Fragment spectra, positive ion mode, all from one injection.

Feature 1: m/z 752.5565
Dominant, > 30 % | 184.0729 [C5H15NO4P+], 361.2704 [C23H37O3+]
Intermediate, 5–30 % | 124.9978, 294.3140 [C20H40N+], 364.2570, 389.3054 [C28H39N+•], 586.5535 [C39H72NO2+], 587.5472, 611.5397, 752.5562
-> Tentative composition C43H79NO7P+. Likely class: Glycerophospholipids. Estimated probability 0.79. It comes off at 741 s.

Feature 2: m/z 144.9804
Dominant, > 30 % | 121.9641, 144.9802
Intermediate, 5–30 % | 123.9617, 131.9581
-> Likely inorganic or metal-containing ion. Estimated probability 0.80. It comes off at 748 s.

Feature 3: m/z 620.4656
Dominant, > 30 % | 257.2102 [C15H29O3+], 364.2589 [C18H39NO4P+], 479.4464, 620.4632 [C33H67NO7P+ precursor]
Intermediate, 5–30 % | 183.1733 [C12H23O+], 258.2140, 311.2939 [C20H39O2+], 365.2661, 380.2178 [C17H35NO6P+], 480.4489
-> A weak lead: PE O-28:1, C33H66NO7P, [M+H]+. Estimated probability 0.55. It comes off at 743 s.

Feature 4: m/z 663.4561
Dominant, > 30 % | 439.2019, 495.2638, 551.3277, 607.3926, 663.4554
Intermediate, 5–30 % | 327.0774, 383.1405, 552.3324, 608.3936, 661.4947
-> Neutral losses: C4H8 to 607.3926. It comes off at 735 s.

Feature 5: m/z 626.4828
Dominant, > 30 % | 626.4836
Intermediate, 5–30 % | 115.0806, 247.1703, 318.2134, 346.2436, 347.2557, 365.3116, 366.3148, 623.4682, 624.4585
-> No annotation. It comes off at 761 s.

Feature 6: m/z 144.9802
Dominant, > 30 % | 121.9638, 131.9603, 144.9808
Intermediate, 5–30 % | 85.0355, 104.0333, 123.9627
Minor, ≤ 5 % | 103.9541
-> Likely inorganic or metal-containing ion. Estimated probability 0.80. It comes off at 743 s.

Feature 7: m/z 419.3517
Dominant, > 30 % | 153.0534 [C8H9O3+], 419.3521 [C27H47O3+ precursor]
Intermediate, 5–30 % | 125.0592 [C7H9O2+], 141.0500, 154.0569
Minor, ≤ 5 % | 396.7680
-> Tentative composition C27H47O3+. A better scan would help confirm this. Estimated probability 0.77. It comes off at 752 s.

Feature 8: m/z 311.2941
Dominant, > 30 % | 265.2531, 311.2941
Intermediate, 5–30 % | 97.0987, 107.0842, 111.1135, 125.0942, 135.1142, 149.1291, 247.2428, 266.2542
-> The ion is C20H39O2+. A better scan would help confirm this. It comes off at 737 s.

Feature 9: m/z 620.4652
Dominant, > 30 % | 257.2095 [C15H29O3+], 364.2591 [C18H39NO4P+], 479.4452 [C31H59O3+], 620.4648 [C33H67NO7P+ precursor]
Intermediate, 5–30 % | 183.1772, 258.2144, 311.2954, 365.2607, 380.2201, 480.4464
-> Likely formula C33H66NO7P ([M+H]+, ion C33H67NO7P+). Likely class: Glycerophospholipids. A better scan would help confirm this. Estimated probability 0.82. It comes off at 741 s.

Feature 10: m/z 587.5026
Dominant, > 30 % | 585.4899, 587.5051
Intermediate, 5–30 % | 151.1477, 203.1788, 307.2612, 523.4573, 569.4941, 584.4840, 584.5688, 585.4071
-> By mass alone: 151.1477 C11H19+. It comes off at 753 s.

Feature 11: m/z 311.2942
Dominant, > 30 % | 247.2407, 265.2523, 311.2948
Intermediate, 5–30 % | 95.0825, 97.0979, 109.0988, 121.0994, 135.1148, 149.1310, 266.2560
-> Neutral losses: C2H6O to 265.2523. It comes off at 739 s.

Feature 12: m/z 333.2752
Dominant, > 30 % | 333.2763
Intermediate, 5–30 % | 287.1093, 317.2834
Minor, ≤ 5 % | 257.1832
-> The ion is C20H38NaO2+. This ion alone may not settle the call. It comes off at 740 s.

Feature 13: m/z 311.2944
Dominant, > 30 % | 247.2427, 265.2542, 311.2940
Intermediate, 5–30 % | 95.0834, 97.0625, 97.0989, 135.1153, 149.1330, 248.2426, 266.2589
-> The ion is C20H39O2+. A better scan would help confirm this. It comes off at 740 s.

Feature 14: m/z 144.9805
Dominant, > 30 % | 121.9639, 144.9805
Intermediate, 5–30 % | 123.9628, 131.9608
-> Likely inorganic or metal-containing ion. Estimated probability 0.80. It comes off at 745 s.

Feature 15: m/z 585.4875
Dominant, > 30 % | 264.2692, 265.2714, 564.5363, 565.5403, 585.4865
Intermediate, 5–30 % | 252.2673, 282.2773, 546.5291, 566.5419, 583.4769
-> Tentative composition C38H65O4+. A better scan would help confirm this. Some main peaks are unassigned, so the spectrum may be mixed. It comes off at 744 s.

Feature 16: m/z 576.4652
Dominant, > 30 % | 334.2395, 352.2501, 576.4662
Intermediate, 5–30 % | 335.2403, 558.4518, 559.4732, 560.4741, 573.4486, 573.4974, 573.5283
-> Neutral losses: H2O to 558.4518. It comes off at 737 s.

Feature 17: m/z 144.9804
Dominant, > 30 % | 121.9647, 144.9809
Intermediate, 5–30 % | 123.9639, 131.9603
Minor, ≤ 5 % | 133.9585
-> Likely inorganic or metal-containing ion. Estimated probability 0.80. It comes off at 745 s.

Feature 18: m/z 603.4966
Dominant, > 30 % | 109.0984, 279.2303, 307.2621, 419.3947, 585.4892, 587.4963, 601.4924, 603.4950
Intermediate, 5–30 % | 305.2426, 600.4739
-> Tentative composition C38H67O5+. It comes off at 736 s.

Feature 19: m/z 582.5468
Dominant, > 30 % | 264.2682 [C18H34N+], 564.5324 [C36H70NO3+], 565.5385
Intermediate, 5–30 % | 265.2719, 282.2839, 397.3575, 474.4340, 546.5223 [C36H68NO2+], 562.4929, 579.4880
-> A weak lead: Cer 36:1;O3, C36H71NO4, [M+H]+. A better scan would help confirm this. Estimated probability 0.70. It comes off at 741 s.

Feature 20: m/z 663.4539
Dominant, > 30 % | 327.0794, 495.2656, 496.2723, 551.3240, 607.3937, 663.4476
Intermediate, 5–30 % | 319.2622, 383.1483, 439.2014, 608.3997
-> [M+H]+ of C42H63O4P; best candidate, uncertain: Tris(2,4-di-tert-butylphenyl)phosphate, CC(C)(C)c1ccc(OP(=O)(Oc2ccc(C(C)(C)C)cc2C(C)(C)C)Oc2ccc(C(C)(C)C)cc2C(C)(C)C)c(C(C)(C)C)c1. It comes off at 738 s.

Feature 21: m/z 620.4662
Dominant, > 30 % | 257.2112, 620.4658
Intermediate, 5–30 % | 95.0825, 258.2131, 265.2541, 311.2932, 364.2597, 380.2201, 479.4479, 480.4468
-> Tentative composition C33H67NO7P+. A better scan would help confirm this. It comes off at 739 s.

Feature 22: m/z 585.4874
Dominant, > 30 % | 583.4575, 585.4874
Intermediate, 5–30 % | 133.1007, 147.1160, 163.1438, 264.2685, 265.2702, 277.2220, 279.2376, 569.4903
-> Tentative composition C38H65O4+. It comes off at 749 s.

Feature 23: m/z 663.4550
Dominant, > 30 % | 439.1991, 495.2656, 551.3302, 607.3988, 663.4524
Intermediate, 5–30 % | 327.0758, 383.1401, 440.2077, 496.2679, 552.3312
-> The ion is C42H64O4P+. A better scan would help confirm this. It comes off at 736 s.

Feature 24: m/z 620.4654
Dominant, > 30 % | 257.2106 [C15H29O3+], 364.2600 [C18H39NO4P+], 620.4650 [C33H67NO7P+ precursor]
Intermediate, 5–30 % | 258.2145, 271.2253 [C16H31O3+], 334.2428, 479.4471, 480.4460, 617.4832, 618.4728
-> Likely formula C33H66NO7P ([M+H]+, ion C33H67NO7P+). Likely class: Glycerophospholipids. A better scan would help confirm this. Estimated probability 0.82. It comes off at 737 s.

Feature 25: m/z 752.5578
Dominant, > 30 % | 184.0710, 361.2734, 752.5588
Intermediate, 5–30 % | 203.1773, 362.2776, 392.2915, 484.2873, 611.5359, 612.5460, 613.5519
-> Tentative composition C43H79NO7P+. A better scan would help confirm this. It comes off at 756 s.

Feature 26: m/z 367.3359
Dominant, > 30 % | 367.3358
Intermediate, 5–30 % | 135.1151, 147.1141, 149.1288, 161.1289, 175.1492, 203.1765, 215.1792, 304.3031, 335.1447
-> Tentative composition C27H43+. It comes off at 751 s.

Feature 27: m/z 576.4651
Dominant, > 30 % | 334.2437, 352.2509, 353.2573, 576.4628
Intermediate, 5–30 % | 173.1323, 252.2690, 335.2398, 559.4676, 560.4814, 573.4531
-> [M+H]+ of C32H65NO5S; a weak lead is Sulfobacin B, CC(C)CCCCCCCCCCCC(=O)NC(CS(=O)(=O)O)C(O)CCCCCCCCCCCC(C)C or something close to it. It comes off at 736 s.

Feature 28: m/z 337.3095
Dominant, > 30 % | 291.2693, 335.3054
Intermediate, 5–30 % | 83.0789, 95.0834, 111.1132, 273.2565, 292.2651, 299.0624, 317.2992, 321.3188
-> Tentative composition C22H41O2+. Some main peaks are unassigned, so the spectrum may be mixed. It comes off at 749 s.

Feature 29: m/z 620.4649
Dominant, > 30 % | 257.2101 [C15H29O3+], 364.2577 [C18H39NO4P+], 620.4622 [C33H67NO7P+ precursor]
Intermediate, 5–30 % | 258.2137, 271.2259 [C16H31O3+], 311.2916 [C20H39O2+], 380.2186 [C17H35NO6P+], 479.4445 [C31H59O3+], 480.4492, 618.4826
-> A weak lead: PE O-28:1, C33H66NO7P, [M+H]+. Estimated probability 0.54. It comes off at 738 s.

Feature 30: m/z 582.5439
Dominant, > 30 % | 264.2682 [C18H34N+], 564.5389
Intermediate, 5–30 % | 252.2702, 265.2711, 282.2789 [C18H36NO+], 527.4916, 546.5129, 561.4825, 565.5305
Minor, ≤ 5 % | 231.2180
-> A weak lead: Cer 36:1;O3, C36H71NO4, [M+H]+. A better scan would help confirm this. Estimated probability 0.60. It comes off at 742 s.

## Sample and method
Organism: Mus musculus
Mass spectrometer: maXis
Health: NASH, HCC, no IgA
Treatment: high-fat diet
Strain: C57Bl/6
Method: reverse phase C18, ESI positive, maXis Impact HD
Time: 11 months
Genotype: Iga knockout
Antibiotics: none
Extract: ethanol-water (9:1)
Material: feces
Dataset: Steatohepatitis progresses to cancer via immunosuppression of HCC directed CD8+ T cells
